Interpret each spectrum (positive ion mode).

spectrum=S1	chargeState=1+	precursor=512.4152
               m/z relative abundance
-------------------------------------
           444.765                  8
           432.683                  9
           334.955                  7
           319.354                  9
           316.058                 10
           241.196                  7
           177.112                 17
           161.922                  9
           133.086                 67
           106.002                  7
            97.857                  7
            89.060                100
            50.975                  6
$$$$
Ion formula probably C26H58NO8+. A better scan would help confirm this. RT = 537 s Energy setting: 30.
Possible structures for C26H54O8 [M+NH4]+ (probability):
  Dodecylheptaglycol, CCCCCCCCCCCCOCCOCCOCCOCCOCCOCCOCCO (24%)
  CCCCCCOCCOCCOCCOCCOCCOCCOCCOCCCCCC (6%)
  CCCCCCCOCCOCCOCCOCCOCCOCCOCCOCCCCC (4%)
  other (66%)

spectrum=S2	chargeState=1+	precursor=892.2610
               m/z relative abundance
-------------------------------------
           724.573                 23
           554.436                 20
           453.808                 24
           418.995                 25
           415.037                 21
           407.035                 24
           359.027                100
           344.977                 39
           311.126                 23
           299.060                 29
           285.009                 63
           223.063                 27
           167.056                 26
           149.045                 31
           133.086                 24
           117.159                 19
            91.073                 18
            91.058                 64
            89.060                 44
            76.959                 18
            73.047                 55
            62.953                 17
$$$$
Low-mass fragments fit 149.045 C5H9O5+, 133.086 C6H13O3+, 89.060 C4H9O2+. Commonly read as 133.086 (polyethylene glycol unit), 89.060 (polyethylene glycol unit), though other structures fit. RT = 537 s Energy setting: 30.

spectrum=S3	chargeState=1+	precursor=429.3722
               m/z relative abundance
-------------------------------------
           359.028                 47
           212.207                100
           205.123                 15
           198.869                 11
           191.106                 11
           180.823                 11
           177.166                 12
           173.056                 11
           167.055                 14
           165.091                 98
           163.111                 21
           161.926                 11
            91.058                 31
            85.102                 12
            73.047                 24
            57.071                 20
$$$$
Ion formula probably C29H49O2+. The call may need more than this one scan. Much of the strong signal is not assigned to this ion. RT = 538 s Energy setting: 30.

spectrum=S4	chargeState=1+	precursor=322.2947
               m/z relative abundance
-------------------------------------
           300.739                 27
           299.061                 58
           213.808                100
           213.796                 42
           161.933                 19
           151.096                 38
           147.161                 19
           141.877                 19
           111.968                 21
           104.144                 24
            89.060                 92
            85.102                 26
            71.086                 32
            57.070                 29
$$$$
Ion C17H40NO4+, likely [M+NH4]+ of C17H36O4; structure open. Much of the strong signal is not assigned to this ion. RT = 538 s Energy setting: 30.

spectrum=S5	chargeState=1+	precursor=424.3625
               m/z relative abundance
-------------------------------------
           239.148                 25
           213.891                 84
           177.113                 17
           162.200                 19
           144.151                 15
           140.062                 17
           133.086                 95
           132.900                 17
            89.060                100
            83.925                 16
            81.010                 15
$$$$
[M+NH4]+ of C22H46O6; probably Laureth-5, CCCCCCCCCCCCOCCOCCOCCOCCOCCO or a near isomer. RT = 538 s Energy setting: 30.
Possible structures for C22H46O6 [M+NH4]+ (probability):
  Laureth-5, CCCCCCCCCCCCOCCOCCOCCOCCOCCO (73%)
  other (27%)

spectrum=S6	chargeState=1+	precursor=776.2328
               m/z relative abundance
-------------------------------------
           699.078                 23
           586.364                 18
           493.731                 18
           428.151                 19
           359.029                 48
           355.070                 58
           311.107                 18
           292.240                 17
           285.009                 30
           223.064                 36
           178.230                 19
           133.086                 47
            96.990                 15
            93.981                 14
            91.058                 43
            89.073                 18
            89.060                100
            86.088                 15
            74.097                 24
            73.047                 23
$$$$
Low-mass fragments fit 133.086 C6H13O3+, 89.060 C4H9O2+. Commonly read as 133.086 (polyethylene glycol unit), 89.060 (polyethylene glycol unit), though other structures fit. RT = 539 s Energy setting: 30.

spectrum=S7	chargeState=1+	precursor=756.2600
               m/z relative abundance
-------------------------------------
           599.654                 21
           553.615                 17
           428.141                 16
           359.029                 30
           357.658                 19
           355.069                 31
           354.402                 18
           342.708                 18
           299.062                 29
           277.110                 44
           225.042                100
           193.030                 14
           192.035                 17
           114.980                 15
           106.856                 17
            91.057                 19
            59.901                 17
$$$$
Likely siloxane background ion. A better scan would help confirm this. RT = 539 s Energy setting: 30.

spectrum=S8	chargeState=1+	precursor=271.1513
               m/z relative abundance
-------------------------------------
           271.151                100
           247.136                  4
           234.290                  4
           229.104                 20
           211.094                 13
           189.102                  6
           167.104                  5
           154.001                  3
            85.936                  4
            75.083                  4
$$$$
Losses from the precursor: C3H6 to 229.104. Candidate ion formulas, none certain: C12H24NaO5+, score 0.11. RT = 539 s Energy setting: 30.

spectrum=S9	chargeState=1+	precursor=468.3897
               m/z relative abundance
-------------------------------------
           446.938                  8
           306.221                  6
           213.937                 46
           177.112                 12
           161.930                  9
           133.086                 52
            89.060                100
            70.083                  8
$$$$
[M+NH4]+ of C24H50O7; a weak lead is Hexaethylene glycol monododecyl ether, CCCCCCCCCCCCOCCOCCOCCOCCOCCOCCO or something close to it. Likely class: Organooxygen compounds. RT = 539 s Energy setting: 30.
Possible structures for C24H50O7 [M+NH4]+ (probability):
  Hexaethylene glycol monododecyl ether, CCCCCCCCCCCCOCCOCCOCCOCCOCCOCCO (27%)
  other (73%)

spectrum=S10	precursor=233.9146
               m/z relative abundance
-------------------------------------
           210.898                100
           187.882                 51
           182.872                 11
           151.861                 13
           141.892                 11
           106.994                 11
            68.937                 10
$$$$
Likely inorganic or metal-containing ion. RT = 539 s Energy setting: 30.

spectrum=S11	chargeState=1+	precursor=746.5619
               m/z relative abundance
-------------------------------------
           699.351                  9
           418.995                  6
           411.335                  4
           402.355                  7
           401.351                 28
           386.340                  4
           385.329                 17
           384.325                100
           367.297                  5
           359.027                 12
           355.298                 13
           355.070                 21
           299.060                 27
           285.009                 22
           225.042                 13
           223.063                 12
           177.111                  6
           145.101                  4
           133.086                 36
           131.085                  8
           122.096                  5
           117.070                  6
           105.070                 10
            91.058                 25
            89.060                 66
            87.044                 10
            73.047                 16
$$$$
Ion formula probably C37H80NO13+. The call may need more than this one scan. The spectrum may be mixed. RT = 540 s Energy setting: 30.

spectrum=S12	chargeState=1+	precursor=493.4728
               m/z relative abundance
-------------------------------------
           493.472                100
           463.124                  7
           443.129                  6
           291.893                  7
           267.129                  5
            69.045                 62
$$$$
Low-mass fragments fit 69.045 C3H5N2+. Candidate ion formulas, none certain: C31H61N2O2+, score 0.24. RT = 540 s Energy setting: 30.

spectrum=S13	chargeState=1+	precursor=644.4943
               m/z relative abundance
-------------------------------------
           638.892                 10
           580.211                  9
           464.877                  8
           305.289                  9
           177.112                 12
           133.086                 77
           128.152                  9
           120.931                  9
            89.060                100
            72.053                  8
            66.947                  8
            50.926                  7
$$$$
Ion formula probably C32H70NO11+. The call may need more than this one scan. RT = 540 s Energy setting: 30.
Possible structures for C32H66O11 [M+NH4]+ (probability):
  CCCCCCCCCCCCOCCOCCOCCOCCOCCOCCOCCOCCOCCOCCO (36%)
  other (64%)

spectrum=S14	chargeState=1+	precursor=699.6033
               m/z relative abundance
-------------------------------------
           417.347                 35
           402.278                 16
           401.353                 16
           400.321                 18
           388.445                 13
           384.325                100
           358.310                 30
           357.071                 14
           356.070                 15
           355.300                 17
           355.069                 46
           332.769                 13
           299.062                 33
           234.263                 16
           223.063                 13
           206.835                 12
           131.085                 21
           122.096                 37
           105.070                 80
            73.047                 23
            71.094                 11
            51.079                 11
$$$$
Low-mass fragments fit 131.085 C10H11+, 122.096 C8H12N+, 105.070 C8H9+. RT = 541 s Energy setting: 30.

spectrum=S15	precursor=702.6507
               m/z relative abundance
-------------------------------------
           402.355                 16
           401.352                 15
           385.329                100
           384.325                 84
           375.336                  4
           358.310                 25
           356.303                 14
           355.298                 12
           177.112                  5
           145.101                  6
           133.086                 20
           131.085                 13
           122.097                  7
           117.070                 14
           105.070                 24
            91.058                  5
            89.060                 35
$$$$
Low-mass fragments fit 133.086 C6H13O3+, 105.070 C8H9+, 89.060 C4H9O2+. Commonly read as 133.086 (polyethylene glycol unit), 89.060 (polyethylene glycol unit), though other structures fit. The spectrum may be mixed. RT = 541 s Energy setting: 30.

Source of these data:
Mass spectrometer: Thermo Q Exactive HF-X Orbitrap
Run type: pooled QC
Method: reversed phase C30, polarity switching
Run details: chromatography: Reversed phase; Thermo Accucore C30 (150 x 2.1 mm, 2.6 µm); material: Blood (plasma); sample source: Plasma VLDL Fraction; sec fraction: QC Pool
Project: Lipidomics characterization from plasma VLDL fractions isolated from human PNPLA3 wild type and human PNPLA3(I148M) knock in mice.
